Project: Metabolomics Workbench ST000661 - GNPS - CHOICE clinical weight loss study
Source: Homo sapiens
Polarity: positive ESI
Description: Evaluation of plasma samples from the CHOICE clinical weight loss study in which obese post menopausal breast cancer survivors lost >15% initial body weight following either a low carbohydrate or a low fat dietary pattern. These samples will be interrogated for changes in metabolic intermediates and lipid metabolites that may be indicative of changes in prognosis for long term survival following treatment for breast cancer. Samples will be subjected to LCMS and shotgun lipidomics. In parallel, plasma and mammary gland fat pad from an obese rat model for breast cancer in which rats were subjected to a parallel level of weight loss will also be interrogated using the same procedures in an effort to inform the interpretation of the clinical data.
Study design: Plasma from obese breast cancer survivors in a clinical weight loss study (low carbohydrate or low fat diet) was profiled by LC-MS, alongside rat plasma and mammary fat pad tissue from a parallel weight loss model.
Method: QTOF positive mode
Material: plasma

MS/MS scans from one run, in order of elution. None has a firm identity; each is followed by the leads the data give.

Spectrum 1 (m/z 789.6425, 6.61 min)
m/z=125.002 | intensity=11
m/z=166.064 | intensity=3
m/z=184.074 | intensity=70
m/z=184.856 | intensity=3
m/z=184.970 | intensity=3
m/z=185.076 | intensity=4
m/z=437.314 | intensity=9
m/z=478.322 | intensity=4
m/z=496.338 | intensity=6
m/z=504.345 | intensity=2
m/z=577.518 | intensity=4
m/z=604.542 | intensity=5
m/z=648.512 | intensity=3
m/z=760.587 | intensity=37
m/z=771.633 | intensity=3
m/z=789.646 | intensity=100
Best ion formula, uncertain: C44H90N2O7P+. This scan alone may not settle the call.
Peak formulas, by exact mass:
  166.064 C5H13NO3P+
  184.074 C5H15NO4P+
  437.314 C21H46N2O5P+
  496.338 C24H51NO7P+
  604.542 C35H75NO4P+ (loss of C9H15NO3)
  789.646 precursor

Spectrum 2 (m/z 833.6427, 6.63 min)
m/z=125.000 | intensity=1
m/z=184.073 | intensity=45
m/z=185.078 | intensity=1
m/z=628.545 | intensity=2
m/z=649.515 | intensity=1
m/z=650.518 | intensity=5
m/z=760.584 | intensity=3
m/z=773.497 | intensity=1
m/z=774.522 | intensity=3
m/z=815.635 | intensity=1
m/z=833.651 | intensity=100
A weak lead: SM 44:6;O2, C49H89N2O6P, [M+H]+.
Peak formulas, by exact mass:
  184.073 C5H15NO4P+
  628.545 C37H75NO4P+
  650.518 C38H71N2O4P+•
  833.651 precursor

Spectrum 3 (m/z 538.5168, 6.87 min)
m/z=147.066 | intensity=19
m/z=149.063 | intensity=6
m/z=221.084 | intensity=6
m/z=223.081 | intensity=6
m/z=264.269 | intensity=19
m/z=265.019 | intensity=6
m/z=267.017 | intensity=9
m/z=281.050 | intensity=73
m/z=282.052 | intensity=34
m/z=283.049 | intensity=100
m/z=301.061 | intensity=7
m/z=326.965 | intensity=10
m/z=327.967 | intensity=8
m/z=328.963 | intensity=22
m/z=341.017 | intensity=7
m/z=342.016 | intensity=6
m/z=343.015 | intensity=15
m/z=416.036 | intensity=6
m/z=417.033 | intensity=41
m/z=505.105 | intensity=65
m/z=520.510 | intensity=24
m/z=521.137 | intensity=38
Ion formula C34H68NO3+; adduct and structure open. Much of the strong signal is not assigned to this ion.

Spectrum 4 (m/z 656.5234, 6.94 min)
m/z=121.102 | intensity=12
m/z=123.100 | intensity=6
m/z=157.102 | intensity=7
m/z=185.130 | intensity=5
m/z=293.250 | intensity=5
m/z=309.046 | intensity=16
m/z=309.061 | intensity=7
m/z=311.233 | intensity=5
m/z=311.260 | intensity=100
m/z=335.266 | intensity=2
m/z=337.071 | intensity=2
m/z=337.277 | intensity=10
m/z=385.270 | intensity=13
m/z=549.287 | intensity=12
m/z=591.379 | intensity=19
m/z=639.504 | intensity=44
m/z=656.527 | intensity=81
Best ion formula, uncertain: C41H70NO5+.
Peak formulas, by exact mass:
  121.102 C9H13+
  157.102 C12H13+
  293.250 C19H33O2+
  311.260 C19H35O3+
  639.504 C41H67O5+ (loss of NH3)
  656.527 precursor

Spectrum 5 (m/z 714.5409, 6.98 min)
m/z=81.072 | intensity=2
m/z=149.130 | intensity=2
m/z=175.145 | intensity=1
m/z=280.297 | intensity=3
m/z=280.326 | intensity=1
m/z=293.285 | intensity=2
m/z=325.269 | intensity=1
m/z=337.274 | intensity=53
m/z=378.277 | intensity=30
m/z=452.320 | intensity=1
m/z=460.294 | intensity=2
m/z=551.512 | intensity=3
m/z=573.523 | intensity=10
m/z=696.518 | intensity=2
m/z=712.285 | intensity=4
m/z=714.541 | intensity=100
Best ion formula, uncertain: C40H77NO7P+.
Peak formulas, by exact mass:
  337.274 C21H37O3+
  378.277 C19H41NO4P+
  573.523 C38H69O3+ (loss of C2H8NO4P)
  714.541 precursor

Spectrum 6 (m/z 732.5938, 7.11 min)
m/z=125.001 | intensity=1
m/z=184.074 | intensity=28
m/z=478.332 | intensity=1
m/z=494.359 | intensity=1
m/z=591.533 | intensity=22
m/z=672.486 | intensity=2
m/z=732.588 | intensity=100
C41H83NO7P+; most likely C41H82NO7P as [M+H]+. No structure assigned.
Peak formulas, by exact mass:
  184.074 C5H15NO4P+
  591.533 C38H71O4+ (loss of C3H12NO3P)
  732.588 precursor

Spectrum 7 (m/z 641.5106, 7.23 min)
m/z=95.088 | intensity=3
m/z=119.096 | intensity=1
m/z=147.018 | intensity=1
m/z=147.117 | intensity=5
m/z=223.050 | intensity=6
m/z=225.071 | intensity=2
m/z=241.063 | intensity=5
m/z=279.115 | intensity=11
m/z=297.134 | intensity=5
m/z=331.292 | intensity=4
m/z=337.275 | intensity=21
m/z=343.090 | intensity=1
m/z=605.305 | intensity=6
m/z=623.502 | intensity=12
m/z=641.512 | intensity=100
C41H69O5+; most likely C41H68O5 as [M+H]+. No structure assigned.

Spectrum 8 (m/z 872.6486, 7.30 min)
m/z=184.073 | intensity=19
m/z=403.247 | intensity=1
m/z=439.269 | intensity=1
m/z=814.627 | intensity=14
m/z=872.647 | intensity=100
C52H91NO7P+; most likely C52H90NO7P as [M+H]+. No structure assigned. This scan alone may not settle the call.
Peak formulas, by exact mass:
  184.073 C5H15NO4P+
  814.627 C50H87O6P+•
  872.647 precursor

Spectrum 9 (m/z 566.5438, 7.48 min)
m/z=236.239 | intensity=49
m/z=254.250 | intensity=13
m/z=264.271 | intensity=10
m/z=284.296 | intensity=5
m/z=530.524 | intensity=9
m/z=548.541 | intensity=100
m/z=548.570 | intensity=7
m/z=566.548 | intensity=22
A weak lead: Cer 36:1;O2, C36H71NO3, [M+H]+.
Peak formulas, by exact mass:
  236.239 C16H30N+
  254.250 C16H32NO+
  264.271 C18H34N+
  284.296 C18H38NO+
  548.541 C36H70NO2+ (loss of H2O)
  566.548 precursor

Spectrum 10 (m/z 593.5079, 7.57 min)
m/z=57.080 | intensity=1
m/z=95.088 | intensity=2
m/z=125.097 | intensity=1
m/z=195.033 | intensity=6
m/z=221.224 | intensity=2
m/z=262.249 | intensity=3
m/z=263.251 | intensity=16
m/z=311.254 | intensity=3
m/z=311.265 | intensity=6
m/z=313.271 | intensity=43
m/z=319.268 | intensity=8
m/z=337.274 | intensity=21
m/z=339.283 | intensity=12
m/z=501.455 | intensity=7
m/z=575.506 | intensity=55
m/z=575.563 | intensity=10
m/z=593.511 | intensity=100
Best ion formula, uncertain: C37H69O5+. This scan alone may not settle the call.

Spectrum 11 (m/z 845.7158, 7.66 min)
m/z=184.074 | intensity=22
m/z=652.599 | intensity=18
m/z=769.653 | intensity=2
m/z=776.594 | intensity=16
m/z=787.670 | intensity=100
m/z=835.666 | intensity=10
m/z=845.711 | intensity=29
Best ion formula, uncertain: C48H97N2O9+. This ion alone may not settle the call.
Peak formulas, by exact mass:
  184.074 C9H12O4+•
  787.670 C46H91O9+ (loss of C2H6N2)
  845.711 precursor

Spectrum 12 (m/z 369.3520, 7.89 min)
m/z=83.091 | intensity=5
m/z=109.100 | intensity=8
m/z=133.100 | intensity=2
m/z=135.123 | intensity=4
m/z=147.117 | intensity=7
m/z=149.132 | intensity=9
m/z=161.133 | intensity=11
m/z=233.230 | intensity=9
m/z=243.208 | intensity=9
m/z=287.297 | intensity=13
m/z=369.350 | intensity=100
Ion formula C27H45+; adduct and structure open. This scan alone may not settle the call.

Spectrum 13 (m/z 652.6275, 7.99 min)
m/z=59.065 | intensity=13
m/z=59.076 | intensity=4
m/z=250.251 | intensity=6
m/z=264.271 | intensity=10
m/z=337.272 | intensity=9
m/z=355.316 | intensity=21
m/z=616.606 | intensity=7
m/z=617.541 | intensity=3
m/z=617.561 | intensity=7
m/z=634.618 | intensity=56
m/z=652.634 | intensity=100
Likely inorganic or metal-containing ion. This scan alone may not settle the call.

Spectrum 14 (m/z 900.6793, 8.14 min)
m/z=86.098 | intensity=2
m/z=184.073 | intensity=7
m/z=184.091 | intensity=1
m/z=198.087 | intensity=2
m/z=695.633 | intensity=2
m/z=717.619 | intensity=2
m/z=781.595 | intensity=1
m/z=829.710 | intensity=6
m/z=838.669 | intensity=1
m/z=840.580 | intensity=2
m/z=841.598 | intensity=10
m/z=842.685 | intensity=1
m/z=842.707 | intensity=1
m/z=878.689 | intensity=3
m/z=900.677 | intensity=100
Ion formula C52H96NNaO7P+; adduct and structure open. Class: Glycerophospholipids.
Peak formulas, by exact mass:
  86.098 C5H12N+
  900.677 precursor

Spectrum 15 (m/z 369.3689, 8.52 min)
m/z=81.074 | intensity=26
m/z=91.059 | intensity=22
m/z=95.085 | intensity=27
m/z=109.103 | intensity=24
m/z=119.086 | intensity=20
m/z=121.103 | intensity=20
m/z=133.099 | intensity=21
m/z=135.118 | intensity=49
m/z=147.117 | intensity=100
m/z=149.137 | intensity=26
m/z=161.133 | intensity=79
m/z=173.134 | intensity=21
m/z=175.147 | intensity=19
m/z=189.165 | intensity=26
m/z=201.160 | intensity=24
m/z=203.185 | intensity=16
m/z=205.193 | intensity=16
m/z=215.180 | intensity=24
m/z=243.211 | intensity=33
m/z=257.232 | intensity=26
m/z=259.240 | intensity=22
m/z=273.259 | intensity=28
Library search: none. Ranked ion formulas (unconfirmed): C24H49O2+, score 0.17. Fragments with one fitting formula: 161.133 C12H17+, 147.117 C11H15+, 135.118 C10H15+, 119.086 C9H11+, 95.085 C7H11+.

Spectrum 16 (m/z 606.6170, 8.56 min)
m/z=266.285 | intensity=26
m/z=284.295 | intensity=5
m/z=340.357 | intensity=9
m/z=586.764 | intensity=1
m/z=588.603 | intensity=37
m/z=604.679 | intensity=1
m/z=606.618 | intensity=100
Ion formula C40H80NO2+; adduct and structure open. Class: Sphingolipids.
Structure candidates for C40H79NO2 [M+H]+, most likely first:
  N-[(E,2S,3R)-3-hydroxyoctadec-4-en-2-yl]docosanamide, CCCCCCCCCCCCCC=CC(O)C(C)NC(=O)CCCCCCCCCCCCCCCCCCCCC (43%)
  CCCCCCCCCCCCCC=CC(O)CCNC(=O)CCCCCCCCCCCCCCCCCCCCC (in silico) (3%)
  CCCCCCCCCCCCCC=CCC(CO)NC(=O)CCCCCCCCCCCCCCCCCCCCC (in silico) (3%)
  not listed (51%)
Peak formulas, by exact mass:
  266.285 C18H36N+
  284.295 C18H38NO+
  340.357 C22H46NO+
  606.618 precursor

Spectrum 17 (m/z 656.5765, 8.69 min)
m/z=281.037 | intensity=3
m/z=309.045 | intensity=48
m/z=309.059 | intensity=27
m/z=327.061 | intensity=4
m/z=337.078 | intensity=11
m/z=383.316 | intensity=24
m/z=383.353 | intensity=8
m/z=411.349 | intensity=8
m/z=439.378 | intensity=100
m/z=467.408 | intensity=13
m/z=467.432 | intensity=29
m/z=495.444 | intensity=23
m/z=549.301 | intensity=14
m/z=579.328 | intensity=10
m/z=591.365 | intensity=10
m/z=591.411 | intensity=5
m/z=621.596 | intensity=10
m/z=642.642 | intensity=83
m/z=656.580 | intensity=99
Ion formula C39H78NO6+; adduct and structure open.

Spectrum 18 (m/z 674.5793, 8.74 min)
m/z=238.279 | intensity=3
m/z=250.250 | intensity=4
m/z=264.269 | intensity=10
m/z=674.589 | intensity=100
A weak lead: Cer 41:1;O2, C41H81NO3, [M+K]+. This ion alone may not settle the call.
Peak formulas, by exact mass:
  264.269 C18H34N+
  674.589 precursor

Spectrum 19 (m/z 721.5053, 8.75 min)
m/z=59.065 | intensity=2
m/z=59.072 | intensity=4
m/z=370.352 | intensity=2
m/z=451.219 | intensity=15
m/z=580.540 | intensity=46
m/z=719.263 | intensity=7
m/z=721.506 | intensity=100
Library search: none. Ranked ion formulas (unconfirmed): C38H73O12+, score 0.09.

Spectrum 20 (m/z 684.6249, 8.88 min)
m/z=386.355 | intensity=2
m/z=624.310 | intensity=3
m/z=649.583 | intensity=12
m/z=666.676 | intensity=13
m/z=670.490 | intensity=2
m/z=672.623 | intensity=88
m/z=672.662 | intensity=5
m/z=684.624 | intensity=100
Likely inorganic or metal-containing ion.

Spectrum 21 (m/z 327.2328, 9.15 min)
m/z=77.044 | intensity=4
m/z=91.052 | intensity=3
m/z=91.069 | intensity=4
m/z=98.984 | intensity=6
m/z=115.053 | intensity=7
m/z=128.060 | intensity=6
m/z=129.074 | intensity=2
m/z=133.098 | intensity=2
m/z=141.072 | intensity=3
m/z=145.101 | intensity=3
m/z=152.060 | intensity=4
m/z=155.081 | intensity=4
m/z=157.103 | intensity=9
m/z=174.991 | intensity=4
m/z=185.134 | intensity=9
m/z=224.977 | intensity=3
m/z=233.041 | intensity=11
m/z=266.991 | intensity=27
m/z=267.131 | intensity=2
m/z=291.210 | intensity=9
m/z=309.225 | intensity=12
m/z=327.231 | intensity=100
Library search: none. No formula scored well. Precursor loses H2O to 309.225. Fragments with one fitting formula: 145.101 C11H13+.

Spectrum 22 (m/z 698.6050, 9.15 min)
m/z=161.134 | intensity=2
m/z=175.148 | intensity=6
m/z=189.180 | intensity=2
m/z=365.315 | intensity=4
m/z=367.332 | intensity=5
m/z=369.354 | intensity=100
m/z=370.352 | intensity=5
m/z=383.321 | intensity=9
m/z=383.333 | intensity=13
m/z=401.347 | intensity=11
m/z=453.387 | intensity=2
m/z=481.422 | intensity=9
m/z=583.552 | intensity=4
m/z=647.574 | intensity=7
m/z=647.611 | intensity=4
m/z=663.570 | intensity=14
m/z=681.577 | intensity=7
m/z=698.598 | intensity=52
Best ion formula, uncertain: C45H80NO4+.
Peak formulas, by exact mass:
  175.148 C13H19+
  369.354 C27H45+
  383.333 C27H43O+
  663.570 C45H75O3+ (loss of H2O + NH3)
